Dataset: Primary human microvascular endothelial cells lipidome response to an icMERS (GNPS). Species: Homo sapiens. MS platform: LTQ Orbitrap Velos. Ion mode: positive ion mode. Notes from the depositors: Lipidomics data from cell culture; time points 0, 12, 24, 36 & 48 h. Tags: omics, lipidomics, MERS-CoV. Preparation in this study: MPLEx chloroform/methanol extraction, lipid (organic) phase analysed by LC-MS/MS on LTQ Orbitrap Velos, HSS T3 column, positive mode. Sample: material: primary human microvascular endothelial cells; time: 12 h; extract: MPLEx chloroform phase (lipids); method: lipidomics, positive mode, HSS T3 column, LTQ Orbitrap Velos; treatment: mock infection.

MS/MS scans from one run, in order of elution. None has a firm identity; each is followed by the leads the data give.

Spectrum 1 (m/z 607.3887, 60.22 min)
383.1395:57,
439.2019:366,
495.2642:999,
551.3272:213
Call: Likely formula C38H55O4P ([M+H]+, ion C38H56O4P+). Confidence 0.88.
Chance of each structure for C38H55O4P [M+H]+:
  0.16 CC(C)(C)c1ccc(OP(=O)(Oc2ccc(C(C)(C)C)cc2C(C)(C)C)Oc2ccc(C(C)(C)C)cc2C(C)(C)C)cc1 (in silico)
  0.04 (2-tert-butylphenyl) bis(2,4-ditert-butylphenyl) phosphate, CC(C)(C)c1ccc(OP(=O)(Oc2ccccc2C(C)(C)C)Oc2ccc(C(C)(C)C)cc2C(C)(C)C)c(C(C)(C)C)c1
  0.80 other
Assigned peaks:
  383.1395 C22H24O4P+
  439.2019 C26H32O4P+
  495.2642 C30H40O4P+
  551.3272 C34H48O4P+

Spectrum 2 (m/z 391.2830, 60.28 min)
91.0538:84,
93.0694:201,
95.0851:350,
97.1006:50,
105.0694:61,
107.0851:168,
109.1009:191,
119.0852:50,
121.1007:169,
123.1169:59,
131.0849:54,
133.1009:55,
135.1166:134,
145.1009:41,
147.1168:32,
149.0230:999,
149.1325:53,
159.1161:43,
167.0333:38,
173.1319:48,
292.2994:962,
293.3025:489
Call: Likely formula C24H38O4 ([M+H]+, ion C24H39O4+). Confidence 0.75.
Assigned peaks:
  91.0538 C7H7+
  93.0694 C7H9+
  95.0851 C7H11+
  97.1006 C7H13+
  105.0694 C8H9+
  107.0851 C8H11+
  109.1009 C8H13+
  119.0852 C9H11+
  121.1007 C9H13+
  123.1169 C9H15+
  131.0849 C10H11+
  133.1009 C10H13+
  135.1166 C10H15+
  145.1009 C11H13+
  149.0230 C8H5O3+
  149.1325 C11H17+
  159.1161 C12H15+
  173.1319 C13H17+

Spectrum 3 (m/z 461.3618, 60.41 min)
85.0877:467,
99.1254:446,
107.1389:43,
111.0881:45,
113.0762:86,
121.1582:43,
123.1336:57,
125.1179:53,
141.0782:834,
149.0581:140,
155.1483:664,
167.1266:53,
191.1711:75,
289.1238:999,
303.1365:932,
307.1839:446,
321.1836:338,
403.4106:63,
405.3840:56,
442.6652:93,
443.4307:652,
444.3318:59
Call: Ion formula C29H49O4+; adduct and structure open. A better scan would help confirm this. Much of the strong signal is not assigned to this ion.

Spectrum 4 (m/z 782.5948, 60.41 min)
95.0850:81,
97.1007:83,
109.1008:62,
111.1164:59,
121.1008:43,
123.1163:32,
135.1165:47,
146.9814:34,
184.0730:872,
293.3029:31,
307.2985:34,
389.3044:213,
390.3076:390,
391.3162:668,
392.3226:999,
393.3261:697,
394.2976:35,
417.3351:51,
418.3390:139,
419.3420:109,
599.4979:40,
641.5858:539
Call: Fragments with one fitting formula: 111.1164 C8H15+, 109.1008 C8H13+, 97.1007 C7H13+, 95.0850 C7H11+. No formula scored well. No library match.

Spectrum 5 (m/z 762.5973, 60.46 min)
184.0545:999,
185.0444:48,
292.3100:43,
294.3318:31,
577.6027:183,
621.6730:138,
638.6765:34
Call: Best ion formula, uncertain: C42H85NO8P+. A better scan would help confirm this. Much of the strong signal is not assigned to this ion.

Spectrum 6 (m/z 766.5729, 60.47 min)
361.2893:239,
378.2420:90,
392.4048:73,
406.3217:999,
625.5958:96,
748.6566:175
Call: Ion formula C44H81NO7P+; adduct and structure open. A better scan would help confirm this. Confidence 0.98.
Assigned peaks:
  361.2893 C27H37+
  378.2420 C25H32NO2+

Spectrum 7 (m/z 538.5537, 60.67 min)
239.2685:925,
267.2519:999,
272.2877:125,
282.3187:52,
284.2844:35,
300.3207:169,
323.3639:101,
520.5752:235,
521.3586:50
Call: Best ion formula, uncertain: C35H72NO2+. Much of the strong signal is not assigned to this ion.

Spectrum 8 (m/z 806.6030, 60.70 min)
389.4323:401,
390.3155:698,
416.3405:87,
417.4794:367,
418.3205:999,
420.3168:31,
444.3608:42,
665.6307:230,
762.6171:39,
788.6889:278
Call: Best ion formula, uncertain: C47H85NO7P+. Confidence 0.58.
Assigned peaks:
  390.3155 C28H40N+
  444.3608 C25H51NO3P+

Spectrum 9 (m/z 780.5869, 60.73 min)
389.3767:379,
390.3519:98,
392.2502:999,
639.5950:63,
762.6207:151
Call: Best ion formula, uncertain: C45H83NO7P+.
Assigned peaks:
  389.3767 C27H49O+

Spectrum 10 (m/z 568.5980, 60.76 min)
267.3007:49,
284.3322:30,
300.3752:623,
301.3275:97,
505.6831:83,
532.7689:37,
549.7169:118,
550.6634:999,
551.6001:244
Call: Likely inorganic or metal-containing ion. Confidence 0.65.

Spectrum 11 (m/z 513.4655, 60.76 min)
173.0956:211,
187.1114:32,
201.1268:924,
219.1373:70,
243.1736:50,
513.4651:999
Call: Ranked ion formulas (unconfirmed): C35H61O2+ (score 0.89, explains 100%). The first would be C35H60O2 as [M+H]+. If C35H61O2+: fragments: 243.1736 C17H23O+, 219.1373 C14H19O2+, 201.1268 C14H17O+, 173.0956 C12H13O+. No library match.

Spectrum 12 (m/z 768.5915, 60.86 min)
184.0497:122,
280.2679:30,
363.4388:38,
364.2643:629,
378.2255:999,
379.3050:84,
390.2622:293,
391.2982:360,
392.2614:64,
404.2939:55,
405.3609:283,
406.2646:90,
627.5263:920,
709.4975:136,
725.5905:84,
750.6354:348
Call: Best ion formula, uncertain: C44H83NO7P+. A better scan would help confirm this.

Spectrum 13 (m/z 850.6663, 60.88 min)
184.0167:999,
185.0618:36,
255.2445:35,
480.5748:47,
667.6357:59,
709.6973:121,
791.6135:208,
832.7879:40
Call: Best ion formula, uncertain: C50H93NO7P+. A better scan would help confirm this.

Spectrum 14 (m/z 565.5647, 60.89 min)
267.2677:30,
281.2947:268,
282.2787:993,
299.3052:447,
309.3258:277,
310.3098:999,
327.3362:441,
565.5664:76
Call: Likely N-[2-(hexadecanoylamino)ethyl]octadecanamide, CCCCCCCCCCCCCCCCCC(=O)NCCNC(=O)CCCCCCCCCCCCCCC or a close isomer (C36H72N2O2, [M+H]+). Class: Fatty Acyls. Confidence 0.73.
Chance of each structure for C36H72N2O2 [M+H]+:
  0.73 N-[2-(hexadecanoylamino)ethyl]octadecanamide, CCCCCCCCCCCCCCCCCC(=O)NCCNC(=O)CCCCCCCCCCCCCCC
  0.27 other
Assigned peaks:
  281.2947 C18H37N2+
  282.2787 C18H36NO+
  299.3052 C18H39N2O+
  309.3258 C20H41N2+
  310.3098 C20H40NO+
  327.3362 C20H43N2O+
  565.5664 precursor

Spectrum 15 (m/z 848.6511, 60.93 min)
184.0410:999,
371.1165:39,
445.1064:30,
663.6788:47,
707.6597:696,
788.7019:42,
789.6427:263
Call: Best ion formula, uncertain: C50H91NO7P+. A better scan would help confirm this.

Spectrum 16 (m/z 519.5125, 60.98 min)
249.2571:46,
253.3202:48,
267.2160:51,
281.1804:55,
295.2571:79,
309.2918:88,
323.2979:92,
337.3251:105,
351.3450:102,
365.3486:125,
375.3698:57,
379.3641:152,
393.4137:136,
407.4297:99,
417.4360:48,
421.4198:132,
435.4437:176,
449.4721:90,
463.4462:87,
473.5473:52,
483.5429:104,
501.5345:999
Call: Best ion formula, uncertain: C35H67O2+. A better scan would help confirm this. Much of the strong signal is not assigned to this ion.

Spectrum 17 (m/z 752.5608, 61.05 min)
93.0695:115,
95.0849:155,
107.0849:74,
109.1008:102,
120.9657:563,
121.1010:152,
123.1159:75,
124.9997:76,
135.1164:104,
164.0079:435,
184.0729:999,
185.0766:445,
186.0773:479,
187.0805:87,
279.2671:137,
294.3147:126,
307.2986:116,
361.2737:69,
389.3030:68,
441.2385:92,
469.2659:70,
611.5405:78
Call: Fragments with one fitting formula: 135.1164 C10H15+, 123.1159 C9H15+, 121.1010 C9H13+, 109.1008 C8H13+, 107.0849 C8H11+, 95.0849 C7H11+, 93.0695 C7H9+. No formula scored well. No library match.

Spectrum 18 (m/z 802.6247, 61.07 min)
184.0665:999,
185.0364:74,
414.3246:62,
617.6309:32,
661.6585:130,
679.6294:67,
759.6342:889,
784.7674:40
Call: Best ion formula, uncertain: C45H89NO8P+. A better scan would help confirm this.

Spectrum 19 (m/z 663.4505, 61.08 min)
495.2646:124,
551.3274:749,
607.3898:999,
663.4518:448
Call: Likely Tris(2,4-di-tert-butylphenyl)phosphate, CC(C)(C)c1ccc(OP(=O)(Oc2ccc(C(C)(C)C)cc2C(C)(C)C)Oc2ccc(C(C)(C)C)cc2C(C)(C)C)c(C(C)(C)C)c1 (C42H63O4P, [M+H]+). Class: Organic phosphoric acids and derivatives. Confidence 0.78.
Chance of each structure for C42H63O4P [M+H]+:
  0.78 Tris(2,4-di-tert-butylphenyl)phosphate, CC(C)(C)c1ccc(OP(=O)(Oc2ccc(C(C)(C)C)cc2C(C)(C)C)Oc2ccc(C(C)(C)C)cc2C(C)(C)C)c(C(C)(C)C)c1
  0.22 other
Assigned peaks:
  495.2646 C30H40O4P+
  551.3274 C34H48O4P+
  607.3898 C38H56O4P+
  663.4518 precursor

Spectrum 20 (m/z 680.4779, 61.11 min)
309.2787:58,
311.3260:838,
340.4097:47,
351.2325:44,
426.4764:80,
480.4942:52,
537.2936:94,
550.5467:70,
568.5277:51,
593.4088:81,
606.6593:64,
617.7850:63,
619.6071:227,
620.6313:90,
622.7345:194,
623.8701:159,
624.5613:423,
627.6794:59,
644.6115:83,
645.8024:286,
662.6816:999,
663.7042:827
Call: Best ion formula, uncertain: C42H67NO4P+. Another ion of the same compound would help confirm this. Much of the strong signal is not assigned to this ion.

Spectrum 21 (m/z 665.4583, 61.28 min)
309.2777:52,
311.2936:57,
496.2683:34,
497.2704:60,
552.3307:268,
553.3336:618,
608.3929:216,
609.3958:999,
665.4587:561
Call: Best ion formula, uncertain: C42H64O4P+. What was isolated is the M+2 isotope of that ion.

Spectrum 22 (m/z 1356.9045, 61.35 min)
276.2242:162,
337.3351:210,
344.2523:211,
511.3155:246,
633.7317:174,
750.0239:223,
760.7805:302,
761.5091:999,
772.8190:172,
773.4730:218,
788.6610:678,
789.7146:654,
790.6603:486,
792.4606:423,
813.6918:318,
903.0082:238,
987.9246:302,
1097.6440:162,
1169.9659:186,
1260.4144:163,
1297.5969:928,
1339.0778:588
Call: Best ion formula, uncertain: C68H130N3O23+. Another ion of the same compound would help confirm this. Much of the strong signal is not assigned to this ion.
